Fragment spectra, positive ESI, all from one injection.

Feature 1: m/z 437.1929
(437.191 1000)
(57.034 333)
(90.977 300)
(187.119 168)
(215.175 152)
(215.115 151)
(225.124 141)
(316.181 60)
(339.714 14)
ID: Best ion formula, uncertain: C24H30NaO6+. This scan alone may not settle the call. Elutes at 14.4 min.

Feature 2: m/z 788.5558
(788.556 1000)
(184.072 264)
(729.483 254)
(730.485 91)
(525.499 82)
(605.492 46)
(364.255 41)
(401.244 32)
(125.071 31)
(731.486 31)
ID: Precursor loses C3H9N to 729.483. Best ion formula, uncertain: C44H80NNaO7P+. This scan alone may not settle the call. Elutes at 14.4 min.

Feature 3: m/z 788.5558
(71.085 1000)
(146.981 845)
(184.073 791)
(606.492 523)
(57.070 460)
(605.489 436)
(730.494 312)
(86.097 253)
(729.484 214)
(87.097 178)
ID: Precursor loses C3H9N to 729.484. Probably PC O-36:5, C44H80NO7P, as [M+Na]+. (p = 0.76). Elutes at 14.4 min.

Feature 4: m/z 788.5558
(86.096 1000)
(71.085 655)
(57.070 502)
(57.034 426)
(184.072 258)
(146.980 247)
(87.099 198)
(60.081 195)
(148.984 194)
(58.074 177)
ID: Tentatively the lipid PC O-36:5 (C44H80NO7P, [M+Na]+). (p = 0.53). Elutes at 14.4 min.

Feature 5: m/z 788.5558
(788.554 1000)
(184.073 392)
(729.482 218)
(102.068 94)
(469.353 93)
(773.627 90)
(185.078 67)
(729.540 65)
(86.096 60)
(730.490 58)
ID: Precursor loses C3H9N to 729.482. Best ion formula, uncertain: C44H80NNaO7P+. (p = 0.53). Elutes at 14.4 min.

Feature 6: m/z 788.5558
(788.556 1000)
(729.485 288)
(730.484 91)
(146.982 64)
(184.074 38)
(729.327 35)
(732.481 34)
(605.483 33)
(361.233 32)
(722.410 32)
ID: Precursor loses C3H9N to 729.485. Likely formula C44H80NO7P ([M+Na]+, ion C44H80NNaO7P+). (p = 0.87). Elutes at 14.4 min.

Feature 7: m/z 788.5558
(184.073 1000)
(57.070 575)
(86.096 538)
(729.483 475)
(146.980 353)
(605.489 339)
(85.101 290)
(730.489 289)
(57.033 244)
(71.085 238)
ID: Precursor loses C3H9N to 729.483. Best ion formula, uncertain: C44H80NNaO7P+. Likely class: Glycerophospholipids. This scan alone may not settle the call. (p = 0.89). Elutes at 14.4 min.

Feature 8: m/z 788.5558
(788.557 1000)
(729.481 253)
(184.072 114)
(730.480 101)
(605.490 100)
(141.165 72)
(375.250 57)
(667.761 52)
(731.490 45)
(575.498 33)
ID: Precursor loses C3H9N to 729.481. Likely formula C44H80NO7P ([M+Na]+, ion C44H80NNaO7P+). Likely class: Glycerophospholipids. (p = 0.77). Elutes at 14.4 min.

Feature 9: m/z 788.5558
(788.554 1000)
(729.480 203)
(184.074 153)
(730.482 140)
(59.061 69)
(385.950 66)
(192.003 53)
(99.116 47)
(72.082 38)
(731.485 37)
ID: Precursor loses C3H9N to 729.480. Likely formula C44H80NO7P ([M+Na]+, ion C44H80NNaO7P+). (p = 0.79). Elutes at 14.4 min.

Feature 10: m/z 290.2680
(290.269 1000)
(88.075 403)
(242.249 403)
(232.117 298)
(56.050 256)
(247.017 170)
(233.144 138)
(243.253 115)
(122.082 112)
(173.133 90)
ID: Best ion formula, uncertain: C16H36NO3+. This scan alone may not settle the call. (p = 0.82). Elutes at 14.5 min.
Candidates for C16H32O3 [M+NH4]+, with the chance of each: 16-hydroxypalmitic acid, O=C(O)CCCCCCCCCCCCCCCO (22%); 14-hydroxytetradecyl acetate, CC(=O)OCCCCCCCCCCCCCCO (3%); methyl 15-hydroxypentadecanoate, COC(=O)CCCCCCCCCCCCCCO (3%); Hexadecanoic acid, 8-hydroxy-, (S)-, CCCCCCCCC(O)CCCCCCC(=O)O (3%); other (69%)

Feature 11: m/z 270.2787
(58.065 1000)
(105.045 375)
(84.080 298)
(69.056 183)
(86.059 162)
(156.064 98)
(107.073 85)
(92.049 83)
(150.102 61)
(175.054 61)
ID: Best ion formula, uncertain: C17H36NO+. (p = 0.81). Elutes at 14.5 min.

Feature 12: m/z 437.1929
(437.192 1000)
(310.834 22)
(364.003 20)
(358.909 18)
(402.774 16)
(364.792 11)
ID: Best ion formula, uncertain: C24H30NaO6+. This scan alone may not settle the call. Elutes at 14.5 min.

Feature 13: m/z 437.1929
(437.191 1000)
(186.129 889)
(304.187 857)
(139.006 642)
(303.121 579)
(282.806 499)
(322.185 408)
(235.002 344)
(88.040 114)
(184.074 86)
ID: Best ion formula, uncertain: C24H30NaO6+. This scan alone may not settle the call. Elutes at 14.5 min.

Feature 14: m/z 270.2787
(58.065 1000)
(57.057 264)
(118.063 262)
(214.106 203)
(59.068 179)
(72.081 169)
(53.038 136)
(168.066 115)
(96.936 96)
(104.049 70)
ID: Best ion formula, uncertain: C17H36NO+. (p = 0.52). Elutes at 14.5 min.

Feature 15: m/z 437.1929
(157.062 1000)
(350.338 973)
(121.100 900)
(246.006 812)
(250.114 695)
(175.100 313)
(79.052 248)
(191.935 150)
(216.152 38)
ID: Best ion formula, uncertain: C24H30NaO6+. Much of the strong signal is not assigned to this ion. Elutes at 14.5 min.

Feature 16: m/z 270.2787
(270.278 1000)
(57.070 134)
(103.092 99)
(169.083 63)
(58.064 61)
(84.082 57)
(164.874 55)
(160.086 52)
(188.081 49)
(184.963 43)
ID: Best ion formula, uncertain: C17H36NO+. Elutes at 14.5 min.

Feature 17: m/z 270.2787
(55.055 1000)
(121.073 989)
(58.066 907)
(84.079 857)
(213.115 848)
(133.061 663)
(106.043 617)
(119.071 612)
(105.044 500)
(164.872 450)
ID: Composition C17H36NO+; not identified further. This scan alone may not settle the call. Much of the strong signal is not assigned to this ion. Elutes at 14.5 min.

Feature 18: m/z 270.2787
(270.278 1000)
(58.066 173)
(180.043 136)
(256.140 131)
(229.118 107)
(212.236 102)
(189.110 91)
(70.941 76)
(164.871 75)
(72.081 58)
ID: Best ion formula, uncertain: C17H36NO+. Elutes at 14.6 min.

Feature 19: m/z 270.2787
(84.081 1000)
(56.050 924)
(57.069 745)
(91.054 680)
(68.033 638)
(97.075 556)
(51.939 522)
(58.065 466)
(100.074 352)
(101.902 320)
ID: Likely formula C17H35NO ([M+H]+, ion C17H36NO+). Much of the strong signal is not assigned to this ion. Elutes at 14.6 min.

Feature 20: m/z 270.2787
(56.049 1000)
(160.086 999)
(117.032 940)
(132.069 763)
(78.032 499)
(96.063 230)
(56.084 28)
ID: Best ion formula, uncertain: C17H36NO+. Much of the strong signal is not assigned to this ion. Elutes at 14.6 min.

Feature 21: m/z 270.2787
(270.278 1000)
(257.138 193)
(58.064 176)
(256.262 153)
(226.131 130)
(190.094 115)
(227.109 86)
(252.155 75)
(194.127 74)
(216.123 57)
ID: Composition C17H36NO+; not identified further. This scan alone may not settle the call. Elutes at 14.6 min.

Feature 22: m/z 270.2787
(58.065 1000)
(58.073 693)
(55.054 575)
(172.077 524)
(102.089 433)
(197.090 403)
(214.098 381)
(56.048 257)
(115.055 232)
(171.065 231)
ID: Composition C17H36NO+; not identified further. This scan alone may not settle the call. Much of the strong signal is not assigned to this ion. Elutes at 14.6 min.

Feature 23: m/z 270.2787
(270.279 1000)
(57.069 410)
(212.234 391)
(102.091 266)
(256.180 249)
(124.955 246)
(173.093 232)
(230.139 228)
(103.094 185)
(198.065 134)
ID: Composition C17H36NO+; not identified further. Elutes at 14.6 min.

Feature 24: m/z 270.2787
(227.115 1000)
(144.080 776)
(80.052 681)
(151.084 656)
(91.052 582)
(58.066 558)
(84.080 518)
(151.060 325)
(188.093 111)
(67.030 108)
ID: Best ion formula, uncertain: C17H36NO+. Much of the strong signal is not assigned to this ion. Elutes at 14.6 min.

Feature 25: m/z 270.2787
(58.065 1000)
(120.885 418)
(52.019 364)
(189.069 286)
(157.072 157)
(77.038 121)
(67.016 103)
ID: Best ion formula, uncertain: C17H36NO+. Elutes at 14.6 min.

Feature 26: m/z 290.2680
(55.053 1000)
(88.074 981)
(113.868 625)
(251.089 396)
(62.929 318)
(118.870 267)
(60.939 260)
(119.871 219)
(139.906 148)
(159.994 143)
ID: Composition C16H36NO3+; not identified further. This scan alone may not settle the call. Much of the strong signal is not assigned to this ion. Elutes at 14.6 min.

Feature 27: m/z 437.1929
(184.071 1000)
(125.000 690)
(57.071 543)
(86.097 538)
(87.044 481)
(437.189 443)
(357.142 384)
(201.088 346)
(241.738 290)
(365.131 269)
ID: Small ions: 87.044 C4H7O2+, 86.097 C5H12N+, 57.071 C4H9+. No confident formula. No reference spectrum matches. Elutes at 14.6 min.

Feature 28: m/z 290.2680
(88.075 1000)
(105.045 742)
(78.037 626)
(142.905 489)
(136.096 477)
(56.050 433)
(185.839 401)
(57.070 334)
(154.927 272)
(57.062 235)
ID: Best ion formula, uncertain: C16H36NO3+. Much of the strong signal is not assigned to this ion. Elutes at 14.7 min.

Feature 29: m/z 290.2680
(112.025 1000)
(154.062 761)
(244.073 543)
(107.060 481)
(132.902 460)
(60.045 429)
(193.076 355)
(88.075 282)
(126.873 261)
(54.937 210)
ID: Best ion formula, uncertain: C16H36NO3+. This scan alone may not settle the call. Much of the strong signal is not assigned to this ion. Elutes at 14.7 min.

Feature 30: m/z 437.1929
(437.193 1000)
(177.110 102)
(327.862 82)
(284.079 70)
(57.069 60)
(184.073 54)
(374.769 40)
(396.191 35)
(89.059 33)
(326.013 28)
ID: Small ions: 89.059 C4H9O2+, 57.069 C4H9+. No confident formula. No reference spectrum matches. Elutes at 14.7 min.

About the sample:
Mass spectrometer: 6545 Q-TOF LC/MS
Method: Agilent 6545 Q-TOF LC/MS
Run type: blank
Title: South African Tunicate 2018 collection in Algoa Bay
